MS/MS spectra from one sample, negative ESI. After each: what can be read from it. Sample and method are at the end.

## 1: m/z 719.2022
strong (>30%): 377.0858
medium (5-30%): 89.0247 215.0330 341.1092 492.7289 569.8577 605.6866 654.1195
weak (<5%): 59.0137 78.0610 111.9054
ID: Formula candidates: C23H44O23P- 0.61; C34H41O13P2- 0.12. Under C23H44O23P-: fragment formulas: 377.0858 C11H22O12P-, 341.1092 C12H21O11-, 215.0330 C5H12O7P-, 89.0247 C3H5O3-. Energy setting: 27.5.

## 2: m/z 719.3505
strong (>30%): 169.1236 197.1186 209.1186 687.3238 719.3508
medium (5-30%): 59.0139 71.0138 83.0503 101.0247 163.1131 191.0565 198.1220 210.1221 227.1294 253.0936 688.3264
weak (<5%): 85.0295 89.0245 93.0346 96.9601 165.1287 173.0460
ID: Assigned ions: 687.3238 C33H51O15-, 209.1186 C12H17O3-. Best ion formula, uncertain: C34H55O16-. Energy setting: 27.5.

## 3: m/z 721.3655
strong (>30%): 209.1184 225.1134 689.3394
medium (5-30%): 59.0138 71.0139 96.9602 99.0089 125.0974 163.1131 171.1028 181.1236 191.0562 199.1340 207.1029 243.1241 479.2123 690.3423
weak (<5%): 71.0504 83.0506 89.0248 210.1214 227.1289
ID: Fragments: 689.3394 C33H53O15-, 225.1134 C12H17O4-, 209.1184 C12H17O3-, 207.1029 C12H15O3-. Likely formula C34H58O16 ([M-H]-, ion C34H57O16-). Energy setting: 27.5.

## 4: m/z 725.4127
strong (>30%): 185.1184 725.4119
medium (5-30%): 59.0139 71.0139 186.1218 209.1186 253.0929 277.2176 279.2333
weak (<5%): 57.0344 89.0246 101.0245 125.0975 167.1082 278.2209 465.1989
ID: Formula candidates: C38H61O13- 0.85. Under C38H61O13-: assigned ions: 277.2176 C18H29O2-, 185.1184 C10H17O3-. Energy setting: 27.5.

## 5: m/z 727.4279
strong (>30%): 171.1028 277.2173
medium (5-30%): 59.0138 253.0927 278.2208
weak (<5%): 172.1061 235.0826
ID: Low-mass fragments fit 171.1028 C9H15O3-, 59.0138 C2H3O2-. Energy setting: 27.5.

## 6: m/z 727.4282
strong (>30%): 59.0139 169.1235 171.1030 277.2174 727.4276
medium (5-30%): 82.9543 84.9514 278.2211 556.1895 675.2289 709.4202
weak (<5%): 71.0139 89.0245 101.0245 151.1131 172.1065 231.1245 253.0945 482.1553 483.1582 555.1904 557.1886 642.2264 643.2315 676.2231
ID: Peaks explained: 709.4202 C38H61O12-, 277.2174 C18H29O2-, 171.1030 C9H15O3-, 169.1235 C10H17O2-, 71.0139 C3H3O2-, 59.0139 C2H3O2-. Likely formula C38H64O13 ([M-H]-, ion C38H63O13-). Energy setting: 27.5.

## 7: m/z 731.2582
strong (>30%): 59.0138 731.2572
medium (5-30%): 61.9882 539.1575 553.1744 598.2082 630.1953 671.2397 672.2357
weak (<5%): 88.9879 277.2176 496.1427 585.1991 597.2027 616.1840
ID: Formula candidates: C37H39N4O12- 0.08. Low-mass fragments fit 59.0138 C2H3O2-. Energy setting: 27.5.

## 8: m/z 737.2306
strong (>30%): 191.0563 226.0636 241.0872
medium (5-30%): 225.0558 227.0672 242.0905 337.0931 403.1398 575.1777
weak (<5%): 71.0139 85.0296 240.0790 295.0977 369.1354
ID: Peaks explained: 241.0872 C15H13O3-, 191.0563 C7H11O6-. Likely formula C34H42O18 ([M-H]-, ion C34H41O18-). Energy setting: 27.5.

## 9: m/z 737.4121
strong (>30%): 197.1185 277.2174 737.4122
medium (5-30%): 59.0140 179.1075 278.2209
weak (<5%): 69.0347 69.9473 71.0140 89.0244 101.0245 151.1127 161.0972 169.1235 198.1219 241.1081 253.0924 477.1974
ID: Likely formula C39H62O13 ([M-H]-, ion C39H61O13-). Energy setting: 27.5.

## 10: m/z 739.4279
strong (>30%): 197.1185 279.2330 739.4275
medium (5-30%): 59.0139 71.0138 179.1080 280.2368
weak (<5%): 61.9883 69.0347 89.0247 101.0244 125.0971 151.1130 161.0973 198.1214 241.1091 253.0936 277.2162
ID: Low-mass fragments fit 101.0244 C4H5O3-, 71.0138 C3H3O2-, 69.0347 C4H5O-, 59.0139 C2H3O2-. Energy setting: 27.5.

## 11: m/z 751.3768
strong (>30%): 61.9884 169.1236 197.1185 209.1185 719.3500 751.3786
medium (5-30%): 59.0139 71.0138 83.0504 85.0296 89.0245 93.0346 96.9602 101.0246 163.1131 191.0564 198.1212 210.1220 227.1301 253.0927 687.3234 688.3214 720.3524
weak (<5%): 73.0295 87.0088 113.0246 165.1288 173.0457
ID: Main product ions: 719.3500 C34H55O16-, 687.3234 C33H51O15-, 209.1185 C12H17O3-, 197.1185 C11H17O3-, 191.0564 C7H11O6-, 169.1236 C10H17O2-. Best ion formula, uncertain: C35H59O17-. Energy setting: 27.5.

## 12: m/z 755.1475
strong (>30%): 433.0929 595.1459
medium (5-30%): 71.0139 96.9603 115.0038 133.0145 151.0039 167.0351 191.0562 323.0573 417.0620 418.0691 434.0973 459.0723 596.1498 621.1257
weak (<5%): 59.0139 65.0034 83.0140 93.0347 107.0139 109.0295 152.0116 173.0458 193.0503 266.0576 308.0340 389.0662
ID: Main product ions: 595.1459 C30H27O13-, 433.0929 C24H17O8-, 133.0145 C4H5O5-, 115.0038 C4H3O4-. Best ion formula, uncertain: C35H31O19-. Energy setting: 27.5.

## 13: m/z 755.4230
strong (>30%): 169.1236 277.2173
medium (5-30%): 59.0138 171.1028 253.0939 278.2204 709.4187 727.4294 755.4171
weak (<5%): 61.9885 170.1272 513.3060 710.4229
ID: Mass differences fit CH2O2 to 709.4187. Low-mass fragments fit 171.1028 C9H15O3-, 169.1236 C10H17O2-, 59.0138 C2H3O2-. Energy setting: 27.5.

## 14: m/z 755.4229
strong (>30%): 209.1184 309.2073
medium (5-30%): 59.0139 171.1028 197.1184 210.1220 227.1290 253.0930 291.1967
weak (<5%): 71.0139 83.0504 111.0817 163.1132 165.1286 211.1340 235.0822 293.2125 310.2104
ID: Formula candidates: C39H63O14- 0.87. Under C39H63O14-: peaks explained: 309.2073 C18H29O4-, 291.1967 C18H27O3-, 253.0930 C9H17O8-, 209.1184 C12H17O3-, 197.1184 C11H17O3-, 59.0139 C2H3O2-. Energy setting: 27.5.

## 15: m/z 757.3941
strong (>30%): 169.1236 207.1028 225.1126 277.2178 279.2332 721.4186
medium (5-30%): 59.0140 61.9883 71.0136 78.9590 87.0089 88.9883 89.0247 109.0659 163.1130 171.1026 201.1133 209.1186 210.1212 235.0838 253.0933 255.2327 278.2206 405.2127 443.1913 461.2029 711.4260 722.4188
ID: Mass differences fit HCl to 721.4186. Low-mass fragments fit 171.1026 C9H15O3-, 169.1236 C10H17O2-, 163.1130 C11H15O-, 109.0659 C7H9O-, 89.0247 C3H5O3-, 87.0089 C3H3O3-, 71.0136 C3H3O2-, 59.0140 C2H3O2-. Energy setting: 27.5.

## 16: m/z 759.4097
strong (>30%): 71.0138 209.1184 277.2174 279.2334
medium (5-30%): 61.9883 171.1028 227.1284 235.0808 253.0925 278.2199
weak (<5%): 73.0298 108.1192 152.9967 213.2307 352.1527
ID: Low-mass fragments fit 171.1028 C9H15O3-, 71.0138 C3H3O2-. Energy setting: 27.5.

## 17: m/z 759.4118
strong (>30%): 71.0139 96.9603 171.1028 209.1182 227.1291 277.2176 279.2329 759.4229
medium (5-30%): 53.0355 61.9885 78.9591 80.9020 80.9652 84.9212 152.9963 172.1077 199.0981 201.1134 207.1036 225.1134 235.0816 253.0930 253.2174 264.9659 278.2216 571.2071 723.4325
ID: Low-mass fragments fit 171.1028 C9H15O3-, 71.0139 C3H3O2-. Energy setting: 27.5.

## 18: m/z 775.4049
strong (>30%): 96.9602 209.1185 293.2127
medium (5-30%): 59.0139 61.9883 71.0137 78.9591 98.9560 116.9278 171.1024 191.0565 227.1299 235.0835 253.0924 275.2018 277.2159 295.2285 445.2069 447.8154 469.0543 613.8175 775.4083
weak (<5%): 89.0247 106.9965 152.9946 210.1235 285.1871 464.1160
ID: Low-mass fragments fit 71.0137 C3H3O2-, 59.0139 C2H3O2-. Energy setting: 27.5.

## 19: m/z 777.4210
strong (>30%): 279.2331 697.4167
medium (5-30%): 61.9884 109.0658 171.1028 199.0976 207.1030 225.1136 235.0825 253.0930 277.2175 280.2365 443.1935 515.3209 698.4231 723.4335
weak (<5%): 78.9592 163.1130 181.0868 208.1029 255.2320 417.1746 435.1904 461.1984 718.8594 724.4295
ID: Low-mass fragments fit 171.1028 C9H15O3-, 109.0658 C7H9O-. Energy setting: 27.5.

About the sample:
Organism listed for the study: Juncus setchuensis
MS platform: Q Exactive
Title: Reference metabolome of Juncus setchuensis, several tissues, redundant spectra removed
